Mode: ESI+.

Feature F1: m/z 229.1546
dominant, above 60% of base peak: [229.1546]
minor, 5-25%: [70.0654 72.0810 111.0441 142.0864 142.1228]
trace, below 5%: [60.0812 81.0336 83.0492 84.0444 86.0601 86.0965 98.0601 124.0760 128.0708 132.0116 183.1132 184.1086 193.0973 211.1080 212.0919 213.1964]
Mass differences fit C2H6O to 183.1132. Fragments: 142.1228 C8H16NO+, 142.0864 C7H12NO2+, 111.0441 C6H7O2+, 81.0336 C5H5O+, 72.0810 C4H10N+, 70.0654 C4H8N+. C11H21N2O3+; most likely C11H20N2O3 as [M+H]+. No structure assigned. Retention 0.4 min.

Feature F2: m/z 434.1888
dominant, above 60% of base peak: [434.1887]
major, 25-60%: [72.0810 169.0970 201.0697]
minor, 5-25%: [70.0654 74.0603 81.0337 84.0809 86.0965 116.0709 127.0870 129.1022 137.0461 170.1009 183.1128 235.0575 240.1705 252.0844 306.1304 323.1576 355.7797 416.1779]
Mass differences fit H2O to 416.1779. C17H32N5O4S2+; most likely C17H31N5O4S2 as [M+H]+. No structure assigned. A better scan would help confirm this. Retention 0.4 min.

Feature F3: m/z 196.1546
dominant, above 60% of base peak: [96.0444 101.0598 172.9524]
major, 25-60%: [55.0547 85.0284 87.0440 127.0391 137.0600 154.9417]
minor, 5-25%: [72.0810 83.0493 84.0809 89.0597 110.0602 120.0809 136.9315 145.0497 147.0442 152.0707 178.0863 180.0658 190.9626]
No confident match or formula. Retention 0.4 min.

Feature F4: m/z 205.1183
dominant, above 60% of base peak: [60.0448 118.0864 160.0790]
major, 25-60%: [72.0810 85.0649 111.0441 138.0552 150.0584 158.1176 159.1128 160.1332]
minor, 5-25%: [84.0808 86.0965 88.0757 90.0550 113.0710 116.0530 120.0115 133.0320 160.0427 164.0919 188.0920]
Mass differences fit NH3 to 188.0920, CH2O2 to 159.1128. Fragments: 138.0552 C7H8NO2+, 118.0864 C5H12NO2+, 72.0810 C4H10N+, 60.0448 C2H6NO+. C8H17N2O4+; most likely C8H16N2O4 as [M+H]+. No structure assigned. Retention 0.4 min.

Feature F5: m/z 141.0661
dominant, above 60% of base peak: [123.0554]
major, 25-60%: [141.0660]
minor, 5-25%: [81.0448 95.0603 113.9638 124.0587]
Mass differences fit H2O to 123.0554, CH2O2 to 95.0603, C2H4O2 to 81.0448. Assigned ions: 123.0554 C6H7N2O+, 81.0448 C4H5N2+. Tentatively imidazole propionate, O=C(O)CCc1c[nH]cn1 (C6H8N2O2, [M+H]+). Retention 0.3 min.
Possible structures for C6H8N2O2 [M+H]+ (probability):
imidazole propionate, O=C(O)CCc1c[nH]cn1, p=53%
2-(1,2-dihydropyrazin-2-yl)acetic acid, O=C(O)CC1C=NC=CN1, p=5%
something else, p=42%

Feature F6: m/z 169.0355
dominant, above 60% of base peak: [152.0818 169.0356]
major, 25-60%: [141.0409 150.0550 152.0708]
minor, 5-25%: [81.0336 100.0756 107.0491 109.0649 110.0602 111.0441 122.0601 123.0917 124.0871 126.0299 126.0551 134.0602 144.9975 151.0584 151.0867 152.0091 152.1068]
Mass differences fit CO to 141.0409, HNCO to 126.0299. C5H5N4O3+; most likely C5H4N4O3 as [M+H]+. No structure assigned. Retention 0.3 min.

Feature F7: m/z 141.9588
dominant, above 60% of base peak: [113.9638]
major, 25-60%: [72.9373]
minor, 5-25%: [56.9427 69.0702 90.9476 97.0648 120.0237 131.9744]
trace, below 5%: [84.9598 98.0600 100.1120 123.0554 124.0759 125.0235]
Likely inorganic or metal-containing ion. Retention 0.4 min.

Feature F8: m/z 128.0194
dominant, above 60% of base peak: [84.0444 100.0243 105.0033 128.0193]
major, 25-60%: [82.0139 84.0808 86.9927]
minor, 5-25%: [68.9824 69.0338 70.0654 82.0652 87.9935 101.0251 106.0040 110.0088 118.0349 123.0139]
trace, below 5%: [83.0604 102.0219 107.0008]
Likely magnesium adduct ion: MgC3H6NO3+. Retention 0.2 min.

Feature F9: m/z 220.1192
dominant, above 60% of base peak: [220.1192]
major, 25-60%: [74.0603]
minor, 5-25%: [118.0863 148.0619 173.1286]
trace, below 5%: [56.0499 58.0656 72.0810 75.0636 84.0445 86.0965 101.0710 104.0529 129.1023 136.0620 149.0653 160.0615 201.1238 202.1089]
Tentative composition C10H14N5O+. Retention 0.3 min.

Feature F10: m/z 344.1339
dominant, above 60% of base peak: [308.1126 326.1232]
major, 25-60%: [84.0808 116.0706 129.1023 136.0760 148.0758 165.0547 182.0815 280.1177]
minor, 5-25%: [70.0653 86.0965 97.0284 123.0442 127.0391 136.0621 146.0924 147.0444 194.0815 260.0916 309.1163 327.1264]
Mass differences fit H2O to 326.1232, 2 H2O to 308.1126, CH2O2 + H2O to 280.1177, C6H10O5 to 182.0815. Likely N-Fructosyl tyrosine, O=C(O)C(Cc1ccc(O)cc1)NCC1(O)OC(CO)C(O)C1O or a close isomer (C15H21NO8, [M+H]+). Retention 0.4 min.
Possible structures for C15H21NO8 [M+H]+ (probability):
N-(1-deoxy-fructopyranos-1-yl)-tyrosine betaine, O=C(O)C(Cc1ccc(O)cc1)NCC1(O)OCC(O)C(O)C1O, p=18%
N-Fructosyl tyrosine, O=C(O)C(Cc1ccc(O)cc1)NCC1(O)OC(CO)C(O)C1O, p=17%
O=C(O)C(Cc1ccc(O)cc1)NCC(=O)C(O)C(O)C(O)CO, p=3%
something else, p=62%

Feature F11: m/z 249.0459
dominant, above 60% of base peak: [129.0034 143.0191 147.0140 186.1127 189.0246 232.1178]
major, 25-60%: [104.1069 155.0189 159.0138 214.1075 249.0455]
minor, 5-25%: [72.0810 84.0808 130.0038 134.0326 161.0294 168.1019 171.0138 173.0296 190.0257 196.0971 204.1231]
Mass differences fit C2H4O2 to 189.0246. Retention 0.3 min.

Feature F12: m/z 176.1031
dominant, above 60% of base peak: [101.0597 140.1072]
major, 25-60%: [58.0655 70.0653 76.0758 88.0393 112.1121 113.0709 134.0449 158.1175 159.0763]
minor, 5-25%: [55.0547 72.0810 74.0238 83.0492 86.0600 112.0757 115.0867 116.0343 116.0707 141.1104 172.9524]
Mass differences fit NH3 to 159.0763. C6H14N3O3+; most likely C6H13N3O3 as [M+H]+. No structure assigned. Retention 0.3 min.
Possible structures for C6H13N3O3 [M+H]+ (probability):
Citrulline, NC(=O)NCCCC(N)C(=O)O, p=42%
something else, p=58%

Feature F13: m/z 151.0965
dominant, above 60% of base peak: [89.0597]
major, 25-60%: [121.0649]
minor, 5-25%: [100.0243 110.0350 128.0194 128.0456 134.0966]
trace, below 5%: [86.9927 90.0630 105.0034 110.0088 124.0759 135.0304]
Tentatively Triethylene glycol, OCCOCCOCCO (C6H14O4, [M+H]+). Retention 0.4 min.
Possible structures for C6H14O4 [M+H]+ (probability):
Triethylene glycol, OCCOCCOCCO, p=53%
something else, p=47%

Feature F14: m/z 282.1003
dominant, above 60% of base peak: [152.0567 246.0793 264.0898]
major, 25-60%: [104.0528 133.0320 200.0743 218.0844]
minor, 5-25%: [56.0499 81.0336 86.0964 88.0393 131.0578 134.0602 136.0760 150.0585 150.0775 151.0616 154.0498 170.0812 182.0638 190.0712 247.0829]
Mass differences fit H2O to 264.0898, 2 H2O to 246.0793, CH2O2 + H2O to 218.0844, C5H8O4 to 150.0585. C10H20NO6S+; most likely C10H19NO6S as [M+H]+. No structure assigned. A better scan would help confirm this. Retention 0.3 min.

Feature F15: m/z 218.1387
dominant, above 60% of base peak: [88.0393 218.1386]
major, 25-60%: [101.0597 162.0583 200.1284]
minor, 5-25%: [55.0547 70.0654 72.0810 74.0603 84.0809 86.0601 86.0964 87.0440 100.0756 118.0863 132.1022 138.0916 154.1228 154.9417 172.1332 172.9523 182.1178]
Mass differences fit H2O to 200.1284, 2 H2O to 182.1178, CH2O2 to 172.1332. Ion formula C10H20NO4+; adduct and structure open. A better scan would help confirm this. Retention 0.4 min.

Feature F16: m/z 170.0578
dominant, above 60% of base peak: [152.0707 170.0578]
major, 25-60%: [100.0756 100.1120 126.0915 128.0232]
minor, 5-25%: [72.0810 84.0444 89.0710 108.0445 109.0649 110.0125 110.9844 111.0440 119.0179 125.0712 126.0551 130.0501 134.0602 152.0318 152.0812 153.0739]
Mass differences fit C3H9N to 110.9844. Tentative composition C6H13KNO2+. This ion alone may not settle the call. Retention 0.3 min.

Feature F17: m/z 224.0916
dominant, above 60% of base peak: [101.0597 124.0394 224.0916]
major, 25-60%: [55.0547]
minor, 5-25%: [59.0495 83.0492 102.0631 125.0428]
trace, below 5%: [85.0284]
C11H14NO4+; most likely C11H14NO4 as [M]+. No structure assigned. Retention 0.3 min.
Possible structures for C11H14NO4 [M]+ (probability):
O=C(O)CCCC[n+]1cccc(C(=O)O)c1 (in silico), p=16%
something else, p=84%

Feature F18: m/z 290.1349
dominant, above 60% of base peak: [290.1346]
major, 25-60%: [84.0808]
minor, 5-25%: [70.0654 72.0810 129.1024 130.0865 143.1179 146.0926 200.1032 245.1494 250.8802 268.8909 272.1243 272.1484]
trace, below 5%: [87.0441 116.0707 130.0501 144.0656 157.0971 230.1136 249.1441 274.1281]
Mass differences fit H2O to 272.1243, C2H4O2 to 230.1136. C11H20N3O6+; most likely C11H19N3O6 as [M+H]+. No structure assigned. Retention 0.3 min.

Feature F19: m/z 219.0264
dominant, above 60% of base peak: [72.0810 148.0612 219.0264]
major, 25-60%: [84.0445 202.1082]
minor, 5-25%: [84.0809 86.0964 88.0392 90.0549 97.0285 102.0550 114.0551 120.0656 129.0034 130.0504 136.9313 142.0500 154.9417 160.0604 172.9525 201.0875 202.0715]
Small ions: 130.0504 C5H8NO3+, 114.0551 C5H8NO2+, 97.0285 C5H5O2+, 90.0549 C3H8NO2+, 84.0445 C4H6NO+. Commonly read as 84.0445 (glutamate or glutamine fragment), though other structures fit. Retention 0.3 min.

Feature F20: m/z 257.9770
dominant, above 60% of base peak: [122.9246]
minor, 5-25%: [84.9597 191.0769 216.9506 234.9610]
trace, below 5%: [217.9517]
Likely inorganic or metal-containing ion. Retention 0.2 min.

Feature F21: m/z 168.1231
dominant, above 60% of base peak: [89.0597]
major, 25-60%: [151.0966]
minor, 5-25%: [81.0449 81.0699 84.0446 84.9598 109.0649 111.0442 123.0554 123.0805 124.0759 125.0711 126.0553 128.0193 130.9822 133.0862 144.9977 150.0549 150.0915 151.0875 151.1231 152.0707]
Mass differences fit NH3 to 151.0966, H2O + NH3 to 133.0862. Tentatively Triethylene glycol, OCCOCCOCCO (C6H14O4, [M+NH4]+). Retention 0.4 min.
Possible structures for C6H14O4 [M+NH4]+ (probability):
Triethylene glycol, OCCOCCOCCO, p=70%
something else, p=30%

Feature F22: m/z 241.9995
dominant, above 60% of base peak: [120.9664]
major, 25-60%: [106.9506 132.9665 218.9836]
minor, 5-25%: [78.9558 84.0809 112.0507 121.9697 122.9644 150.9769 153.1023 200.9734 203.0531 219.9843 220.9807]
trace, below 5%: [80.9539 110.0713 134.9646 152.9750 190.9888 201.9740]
Likely inorganic or metal-containing ion. Retention 0.2 min.
